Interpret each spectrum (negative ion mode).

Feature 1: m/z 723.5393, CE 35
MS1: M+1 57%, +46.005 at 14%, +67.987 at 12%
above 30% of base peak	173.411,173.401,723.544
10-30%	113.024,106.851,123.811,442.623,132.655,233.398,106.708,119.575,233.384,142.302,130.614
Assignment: Best ion formula, uncertain: C42H75O9-. This scan alone may not settle the call. Much of the strong signal is not assigned to this ion. Observed at 4.3 min.

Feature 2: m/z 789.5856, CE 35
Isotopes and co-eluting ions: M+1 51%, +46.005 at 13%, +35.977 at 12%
above 30% of base peak	789.585 [C47H81O9- (precursor)],281.247 [C18H33O2-]
10-30%	111.081 [C7H11O-],295.227 [C18H31O3-],525.340 [C29H49O8-],173.081 [C8H13O4-],247.117 [C11H19O6-],511.361 [C29H51O7-]
below 10%	229.107 [C11H17O5-],636.653,297.301,318.660,477.551,483.404 [C29H55O5-],166.166,143.912,116.078,111.084,123.935,134.061,112.985,113.933
Assignment: Likely formula C47H82O9 ([M-H]-, ion C47H81O9-). (p = 0.75). Observed at 4.3 min.

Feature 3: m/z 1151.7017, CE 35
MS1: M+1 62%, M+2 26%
above 30% of base peak	1151.700 [C57H103N2O21- (precursor)]
10-30%	290.086 [C11H16NO8-]
below 10%	939.935,902.109,513.125,648.020,559.901,485.494 [C31H65O3-],283.978,434.210 [C30H28NO2-],213.887,557.626,473.050,196.126,181.892,131.046 [C4H7N2O3-],127.971
Assignment: Likely formula C57H104N2O21 ([M-H]-, ion C57H103N2O21-). (p = 0.74). Observed at 4.3 min.
Possible structures for C57H104N2O21 [M-H]- (probability): GM3 d18:1/16:0, CCCCCCCCCCCCCC=CC(O)C(COC1OC(CO)C(OC2OC(CO)C(O)C(OC3(C(=O)O)CC(O)C(NC(C)=O)C(C(O)C(O)CO)O3)C2O)C(O)C1O)NC(=O)CCCCCCCCCCCCCCC 0.38; GM3 d20:1/14:0, CCCCCCCCCCCCCCCC=CC(O)C(COC1OC(CO)C(OC2OC(CO)C(O)C(OC3(C(=O)O)CC(O)C(NC(C)=O)C(C(O)C(O)CO)O3)C2O)C(O)C1O)NC(=O)CCCCCCCCCCCCC 0.09; GM3 d18:0/16:1, CCCCCCC=CCCCCCCCC(=O)NC(COC1OC(CO)C(OC2OC(CO)C(O)C(OC3(C(=O)O)CC(O)C(NC(C)=O)C(C(O)C(O)CO)O3)C2O)C(O)C1O)C(O)CCCCCCCCCCCCCCC 0.06; GM3 d20:0/14:1, CCCCC=CCCCCCCCC(=O)NC(COC1OC(CO)C(OC2OC(CO)C(O)C(OC3(C(=O)O)CC(O)C(NC(C)=O)C(C(O)C(O)CO)O3)C2O)C(O)C1O)C(O)CCCCCCCCCCCCCCCCC 0.05; something else 0.42

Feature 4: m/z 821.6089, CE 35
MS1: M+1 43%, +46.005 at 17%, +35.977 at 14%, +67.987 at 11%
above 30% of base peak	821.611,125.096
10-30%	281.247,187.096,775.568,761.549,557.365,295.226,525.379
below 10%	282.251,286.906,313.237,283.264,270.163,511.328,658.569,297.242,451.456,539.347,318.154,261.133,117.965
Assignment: Best ion formula, uncertain: C48H83O10-. What was isolated is the M+2 isotope of that ion. (p = 0.51). Observed at 4.3 min.

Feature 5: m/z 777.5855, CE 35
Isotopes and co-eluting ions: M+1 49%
above 30% of base peak	777.586 [C46H81O9- (precursor)],125.096 [C8H13O-]
10-30%	187.096 [C9H15O4-],255.231 [C16H31O2-],295.226 [C18H31O3-],499.362 [C28H51O7-],539.357 [C30H51O8-]
below 10%	281.247 [C18H33O2-],261.133 [C12H21O6-],269.211 [C16H29O3-],243.122 [C12H19O5-],525.378 [C30H53O7-],297.241 [C18H33O3-],513.341 [C28H49O8-],97.065 [C6H9O-],277.216 [C18H29O2-],497.347 [C28H49O7-],123.081 [C8H11O-],253.215 [C16H29O2-],541.372 [C30H53O8-],195.138
Assignment: Best ion formula, uncertain: C46H81O9-. Observed at 4.3 min.

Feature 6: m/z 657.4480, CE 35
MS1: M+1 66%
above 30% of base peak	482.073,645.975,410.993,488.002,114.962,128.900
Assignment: Best ion formula, uncertain: C37H66ClO7-. Another ion of the same compound would help confirm this. Much of the strong signal is not assigned to this ion. Observed at 4.4 min.

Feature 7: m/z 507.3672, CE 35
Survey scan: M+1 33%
above 30% of base peak	193.086 [C11H13O3-],463.376 [C29H51O4-],149.096 [C10H13O-],450.297
10-30%	111.008 [C5H3O3-],101.060 [C5H9O2-],139.076 [C8H11O2-],85.037,419.427,380.447,268.089
Assignment: Likely formula C30H52O6 ([M-H]-, ion C30H51O6-). This scan alone may not settle the call. (p = 0.75). Observed at 4.4 min.

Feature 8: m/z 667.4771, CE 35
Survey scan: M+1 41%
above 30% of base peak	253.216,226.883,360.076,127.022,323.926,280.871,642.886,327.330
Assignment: Best ion formula, uncertain: C38H67O9-. Another ion of the same compound would help confirm this. Much of the strong signal is not assigned to this ion. Observed at 4.5 min.

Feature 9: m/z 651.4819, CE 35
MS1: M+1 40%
above 30% of base peak	125.097 [C8H13O-],651.482 [C38H67O8- (precursor)],281.247 [C18H33O2-],387.236 [C20H35O7-],525.377 [C30H53O7-],174.955,187.097 [C9H15O4-],589.272,141.163 [C10H21-],266.120
Assignment: Best ion formula, uncertain: C38H67O8-. Observed at 4.5 min.

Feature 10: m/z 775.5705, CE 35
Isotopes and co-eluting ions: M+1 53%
above 30% of base peak	775.570 [C46H79O9- (precursor)],125.096 [C8H13O-],255.231 [C16H31O2-],499.362 [C28H51O7-],293.210 [C18H29O3-]
10-30%	187.096 [C9H15O4-],261.133 [C12H21O6-],537.341 [C30H49O8-],243.123 [C12H19O5-]
below 10%	281.247 [C18H33O2-],253.215 [C16H29O2-],295.226 [C18H31O3-],511.328 [C28H47O8-],97.065 [C6H9O-],464.756,490.031,326.326,267.195 [C16H27O3-],192.130,153.149,108.089,86.000
Assignment: Likely formula C46H80O9 ([M-H]-, ion C46H79O9-). (p = 0.87). Observed at 4.5 min.

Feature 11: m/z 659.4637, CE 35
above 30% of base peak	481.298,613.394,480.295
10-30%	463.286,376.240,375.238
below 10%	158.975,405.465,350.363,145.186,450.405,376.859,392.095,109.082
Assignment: Best ion formula, uncertain: C36H68O8P-. Another ion of the same compound would help confirm this. The spectrum may be mixed. Observed at 4.5 min.

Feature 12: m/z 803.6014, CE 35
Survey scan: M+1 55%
above 30% of base peak	803.601 [C48H83O9- (precursor)],125.096 [C8H13O-],281.247 [C18H33O2-]
10-30%	525.377 [C30H53O7-],295.226 [C18H31O3-],187.096 [C9H15O4-],539.357 [C30H51O8-]
below 10%	261.133 [C12H21O6-],243.122 [C12H19O5-],277.216 [C18H29O2-],97.065 [C6H9O-],297.242 [C18H33O3-],279.231 [C18H31O2-],541.370 [C30H53O8-],123.081 [C8H11O-],382.203,707.539,434.821
Assignment: Best ion formula, uncertain: C48H83O9-. Observed at 4.5 min.

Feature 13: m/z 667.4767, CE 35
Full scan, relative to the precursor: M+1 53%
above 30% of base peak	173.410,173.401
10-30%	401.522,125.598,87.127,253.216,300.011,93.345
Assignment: Best ion formula, uncertain: C38H67O9-. Another ion of the same compound would help confirm this. Much of the strong signal is not assigned to this ion. Observed at 4.5 min.

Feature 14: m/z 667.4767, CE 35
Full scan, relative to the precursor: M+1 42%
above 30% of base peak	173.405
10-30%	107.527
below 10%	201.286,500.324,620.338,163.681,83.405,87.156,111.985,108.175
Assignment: Best ion formula, uncertain: C38H67O9-. Another ion of the same compound would help confirm this. Much of the strong signal is not assigned to this ion. Observed at 4.6 min.

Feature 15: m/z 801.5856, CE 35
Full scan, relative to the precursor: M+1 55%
above 30% of base peak	801.586 [C48H81O9- (precursor)],281.247 [C18H33O2-],125.096 [C8H13O-],293.211 [C18H29O3-],537.342 [C30H49O8-],525.377 [C30H53O7-]
10-30%	187.096 [C9H15O4-],261.133 [C12H21O6-]
below 10%	243.123 [C12H19O5-],264.098,379.728,213.989,180.832,791.702,278.907,553.059,248.081,259.826,239.126 [C13H19O4-],141.136,114.873
Assignment: Best ion formula, uncertain: C48H81O9-. Observed at 4.6 min.

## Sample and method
Organism or sample type: Homo sapiens
Acquired on: Obitrap ID-X Tribrid
Sample metadata: decomposition stage: Fresh; clinical group: deceased body donor; method: HILIC, negative ESI, metabolomics; material: tibial bone; time: 2-10 days (fresh, pre-placement)
Dataset: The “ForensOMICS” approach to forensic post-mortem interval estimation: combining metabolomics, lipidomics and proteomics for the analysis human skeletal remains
